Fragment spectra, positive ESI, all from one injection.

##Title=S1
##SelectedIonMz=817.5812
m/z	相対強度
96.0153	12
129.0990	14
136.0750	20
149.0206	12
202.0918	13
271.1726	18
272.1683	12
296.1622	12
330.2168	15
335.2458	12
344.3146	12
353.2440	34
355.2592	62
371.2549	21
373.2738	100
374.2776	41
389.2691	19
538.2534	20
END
The ion is C48H81O10+. This scan alone may not settle the call. Much of the strong signal is not assigned to this ion. tR 313 s.

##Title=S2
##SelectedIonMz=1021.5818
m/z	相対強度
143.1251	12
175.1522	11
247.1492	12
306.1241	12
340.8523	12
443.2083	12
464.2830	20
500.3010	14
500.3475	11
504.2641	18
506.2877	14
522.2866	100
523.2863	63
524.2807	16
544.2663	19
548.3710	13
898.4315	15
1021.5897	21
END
The ion is C52H90N2NaO12S2+. This scan alone may not settle the call. Much of the strong signal is not assigned to this ion. tR 318 s.

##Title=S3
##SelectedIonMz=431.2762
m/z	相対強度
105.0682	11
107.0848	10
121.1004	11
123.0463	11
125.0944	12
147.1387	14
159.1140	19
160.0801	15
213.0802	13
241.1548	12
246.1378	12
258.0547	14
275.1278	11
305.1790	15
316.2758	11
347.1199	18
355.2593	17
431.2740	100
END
Ion formula probably C24H40NaO5+. tR 320 s.

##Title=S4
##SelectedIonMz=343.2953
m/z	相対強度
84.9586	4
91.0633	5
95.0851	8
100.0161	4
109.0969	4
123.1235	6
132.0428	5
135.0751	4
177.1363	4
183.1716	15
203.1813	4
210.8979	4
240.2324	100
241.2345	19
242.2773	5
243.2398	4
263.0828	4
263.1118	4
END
The ion is C19H39N2O3+. This scan alone may not settle the call. tR 331 s.
Peaks: m/z 240.2324 C15H30NO+ | m/z 95.0851 C7H11+

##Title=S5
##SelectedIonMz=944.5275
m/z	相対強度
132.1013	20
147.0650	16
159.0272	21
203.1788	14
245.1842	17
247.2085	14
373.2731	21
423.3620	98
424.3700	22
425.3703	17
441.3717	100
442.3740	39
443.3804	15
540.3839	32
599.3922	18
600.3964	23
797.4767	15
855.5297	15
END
Not annotated. tR 333 s.

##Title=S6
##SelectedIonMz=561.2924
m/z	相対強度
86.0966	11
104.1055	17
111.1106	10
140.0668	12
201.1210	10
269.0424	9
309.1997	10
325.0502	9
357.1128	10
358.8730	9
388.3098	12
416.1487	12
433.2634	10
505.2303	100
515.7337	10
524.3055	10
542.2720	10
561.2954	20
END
Losses from the precursor: C4H8 to 505.2303. Small ions: 86.0966 C5H12N+. tR 381 s.

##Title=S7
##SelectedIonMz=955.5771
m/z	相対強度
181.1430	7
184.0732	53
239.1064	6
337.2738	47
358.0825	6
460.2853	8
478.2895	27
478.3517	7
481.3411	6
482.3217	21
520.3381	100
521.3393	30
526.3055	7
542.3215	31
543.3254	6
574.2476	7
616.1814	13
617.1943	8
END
Ion formula probably C46H89N2O14P2+. This scan alone may not settle the call. tR 389 s.
Peaks: m/z 526.3055 C24H50NO7P2+ | m/z 478.3517 C28H48NO5+ | m/z 460.2853 C30H38NO3+ | m/z 337.2738 C21H37O3+ | m/z 184.0732 C5H15NO4P+

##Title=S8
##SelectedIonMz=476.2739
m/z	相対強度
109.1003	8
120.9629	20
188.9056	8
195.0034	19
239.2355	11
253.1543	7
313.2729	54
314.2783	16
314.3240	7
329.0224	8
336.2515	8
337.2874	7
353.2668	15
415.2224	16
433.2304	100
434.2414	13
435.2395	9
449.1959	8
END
Likely the lipid LPE 16:0 (C21H44NO7P, [M+Na]+). tR 407 s.
Peaks: m/z 433.2304 C19H39NaO7P+ (loss of C2H5N) | m/z 415.2224 C19H37NaO6P+ (loss of C2H7NO) | m/z 353.2668 C19H38NaO4+ | m/z 337.2874 C18H42O3P+ | m/z 313.2729 C19H37O3+ | m/z 239.2355 C16H31O+ | m/z 195.0034 C3H9NaO6P+ | m/z 109.1003 C8H13+

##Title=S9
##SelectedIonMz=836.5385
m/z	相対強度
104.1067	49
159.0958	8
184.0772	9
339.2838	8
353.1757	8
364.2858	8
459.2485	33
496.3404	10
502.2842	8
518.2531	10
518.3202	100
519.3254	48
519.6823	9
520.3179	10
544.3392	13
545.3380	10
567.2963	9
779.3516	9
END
A weak lead: PC 38:7;O2, C46H78NO10P, [M+H]+. This scan alone may not settle the call. tR 414 s.
Peaks: m/z 545.3380 C32H50O5P+ | m/z 544.3392 C28H51NO7P+ | m/z 520.3179 C29H47NO5P+ | m/z 518.2531 C24H41NO9P+ | m/z 459.2485 C23H40O7P+ | m/z 364.2858 C22H38NO3+ | m/z 353.1757 C22H25O4+ | m/z 104.1067 C5H14NO+

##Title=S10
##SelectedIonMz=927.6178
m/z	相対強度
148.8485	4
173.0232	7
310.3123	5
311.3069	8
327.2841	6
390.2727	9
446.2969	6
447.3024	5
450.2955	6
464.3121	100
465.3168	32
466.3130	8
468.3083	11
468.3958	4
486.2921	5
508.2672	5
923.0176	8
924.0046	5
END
Ion formula probably C46H93N2O12P2+. Another ion of the same compound would help confirm this. tR 426 s.
Peaks: m/z 464.3121 C23H47NO6P+ | m/z 450.2955 C22H45NO6P+ | m/z 311.3069 C19H39N2O+ | m/z 310.3123 C20H40NO+

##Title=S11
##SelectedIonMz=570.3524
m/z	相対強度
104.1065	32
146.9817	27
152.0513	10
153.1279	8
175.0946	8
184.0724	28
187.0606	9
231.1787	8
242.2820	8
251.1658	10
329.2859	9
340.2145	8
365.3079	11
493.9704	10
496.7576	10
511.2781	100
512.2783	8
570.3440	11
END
Likely the lipid LPC 20:2 (C28H54NO7P, [M+Na]+). tR 429 s.
Peaks: m/z 511.2781 C25H45NaO7P+ (loss of C3H9N) | m/z 365.3079 C26H39N+• | m/z 329.2859 C23H37O+ | m/z 153.1279 C10H17O+ | m/z 146.9817 C2H5NaO4P+ | m/z 104.1065 C5H14NO+

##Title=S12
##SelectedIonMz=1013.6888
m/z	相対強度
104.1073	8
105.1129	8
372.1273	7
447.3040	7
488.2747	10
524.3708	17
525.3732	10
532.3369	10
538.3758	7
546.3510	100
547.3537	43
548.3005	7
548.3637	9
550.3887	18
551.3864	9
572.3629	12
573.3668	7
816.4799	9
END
Small ions: 105.1129 C3H13N4+, 104.1073 C5H14NO+. tR 455 s.

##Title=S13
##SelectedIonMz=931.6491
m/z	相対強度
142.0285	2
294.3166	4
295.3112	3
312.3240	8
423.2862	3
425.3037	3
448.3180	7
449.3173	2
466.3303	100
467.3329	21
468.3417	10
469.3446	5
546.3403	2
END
Ion formula probably C46H97N2O12P2+. tR 457 s.
Peaks: m/z 448.3180 C23H47NO5P+

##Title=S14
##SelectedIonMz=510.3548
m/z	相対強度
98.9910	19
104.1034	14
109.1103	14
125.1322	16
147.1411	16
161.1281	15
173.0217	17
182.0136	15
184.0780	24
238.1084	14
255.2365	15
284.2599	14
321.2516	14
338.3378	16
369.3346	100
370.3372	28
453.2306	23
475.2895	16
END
Ion formula probably C25H53NO7P+. tR 490 s.

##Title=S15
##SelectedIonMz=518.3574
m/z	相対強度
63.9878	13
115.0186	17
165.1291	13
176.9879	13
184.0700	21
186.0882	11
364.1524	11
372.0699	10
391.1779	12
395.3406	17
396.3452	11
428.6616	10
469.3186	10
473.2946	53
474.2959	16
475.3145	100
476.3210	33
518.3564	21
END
The ion is C25H54NNaO6P+. This scan alone may not settle the call. tR 501 s.

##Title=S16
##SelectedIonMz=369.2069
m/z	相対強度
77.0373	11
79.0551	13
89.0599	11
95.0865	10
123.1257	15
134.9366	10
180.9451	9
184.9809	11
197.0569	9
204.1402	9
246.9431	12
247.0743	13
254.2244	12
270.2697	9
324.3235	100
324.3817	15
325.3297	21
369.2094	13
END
Small ions: 89.0599 C4H9O2+, 79.0551 C6H7+. tR 502 s.

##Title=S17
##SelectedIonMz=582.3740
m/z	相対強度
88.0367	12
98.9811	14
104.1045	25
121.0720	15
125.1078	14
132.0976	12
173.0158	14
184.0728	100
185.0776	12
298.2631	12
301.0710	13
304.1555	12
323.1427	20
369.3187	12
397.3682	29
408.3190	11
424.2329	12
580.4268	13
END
Ion formula probably C28H57NO9P+. This scan alone may not settle the call. tR 547 s.

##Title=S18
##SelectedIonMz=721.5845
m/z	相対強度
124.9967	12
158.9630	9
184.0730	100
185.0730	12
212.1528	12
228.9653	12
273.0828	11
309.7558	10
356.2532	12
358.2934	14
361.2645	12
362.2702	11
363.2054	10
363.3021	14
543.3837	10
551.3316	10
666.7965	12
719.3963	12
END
Ion formula probably C39H82N2O7P+. tR 556 s.
Peaks: m/z 362.2702 C22H36NO3+ | m/z 358.2934 C20H40NO4+ | m/z 184.0730 C5H15NO4P+

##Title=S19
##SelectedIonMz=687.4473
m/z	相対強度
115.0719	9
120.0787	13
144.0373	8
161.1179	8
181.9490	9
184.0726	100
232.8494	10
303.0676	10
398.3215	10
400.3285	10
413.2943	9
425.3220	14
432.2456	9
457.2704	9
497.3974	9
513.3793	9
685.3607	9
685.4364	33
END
Small ions: 161.1179 C8H17O3+. tR 572 s.

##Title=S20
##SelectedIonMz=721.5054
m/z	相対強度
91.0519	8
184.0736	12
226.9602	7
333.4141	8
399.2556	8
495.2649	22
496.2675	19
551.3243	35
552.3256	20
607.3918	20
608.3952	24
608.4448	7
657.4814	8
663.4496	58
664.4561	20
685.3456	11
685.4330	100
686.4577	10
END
Ion formula probably C44H70N2O4P+. Another ion of the same compound would help confirm this. tR 606 s.

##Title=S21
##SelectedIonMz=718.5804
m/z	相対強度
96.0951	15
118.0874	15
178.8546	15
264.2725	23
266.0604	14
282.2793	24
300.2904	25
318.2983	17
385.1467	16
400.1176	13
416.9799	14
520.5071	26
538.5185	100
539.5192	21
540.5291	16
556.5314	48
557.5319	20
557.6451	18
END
Likely the lipid HexCer 34:0;O3 (C40H79NO9, [M+H]+). tR 630 s.

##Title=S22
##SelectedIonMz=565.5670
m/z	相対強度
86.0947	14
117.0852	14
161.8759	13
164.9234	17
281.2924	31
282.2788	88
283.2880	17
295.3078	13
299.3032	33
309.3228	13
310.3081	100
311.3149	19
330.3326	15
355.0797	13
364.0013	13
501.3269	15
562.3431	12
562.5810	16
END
Ion formula probably C36H73N2O2+. Much of the strong signal is not assigned to this ion. tR 645 s.

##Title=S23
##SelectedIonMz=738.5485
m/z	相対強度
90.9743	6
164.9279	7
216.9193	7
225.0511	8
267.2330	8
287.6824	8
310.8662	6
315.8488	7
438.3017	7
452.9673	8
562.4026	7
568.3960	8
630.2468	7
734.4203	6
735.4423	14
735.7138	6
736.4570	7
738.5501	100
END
The ion is C40H77NNaO9+. Another ion of the same compound would help confirm this. tR 646 s.

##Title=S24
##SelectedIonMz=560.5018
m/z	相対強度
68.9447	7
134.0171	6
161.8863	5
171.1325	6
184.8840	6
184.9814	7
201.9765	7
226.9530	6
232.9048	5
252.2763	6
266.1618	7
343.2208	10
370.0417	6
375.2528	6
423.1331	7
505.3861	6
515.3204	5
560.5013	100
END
The ion is C34H67NNaO3+. Another ion of the same compound would help confirm this. tR 764 s.

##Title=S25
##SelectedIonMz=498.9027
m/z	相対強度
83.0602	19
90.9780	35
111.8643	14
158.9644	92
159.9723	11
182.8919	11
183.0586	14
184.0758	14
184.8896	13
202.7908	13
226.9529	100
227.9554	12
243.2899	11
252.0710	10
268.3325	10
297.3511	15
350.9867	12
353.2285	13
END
Likely inorganic or metal-containing ion. tR 793 s.

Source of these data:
Species: Mus musculus
Mass spectrometer: maXis
Preparation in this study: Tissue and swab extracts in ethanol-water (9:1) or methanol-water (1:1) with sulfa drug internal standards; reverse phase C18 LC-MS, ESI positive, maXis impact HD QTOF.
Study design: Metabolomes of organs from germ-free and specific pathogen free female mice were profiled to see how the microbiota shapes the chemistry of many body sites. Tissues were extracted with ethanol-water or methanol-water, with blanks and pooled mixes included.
Health: healthy
Sex: female
Extract: ethanol-water (9:1)
Method: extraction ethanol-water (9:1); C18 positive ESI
Genotype: specific pathogen free
Study: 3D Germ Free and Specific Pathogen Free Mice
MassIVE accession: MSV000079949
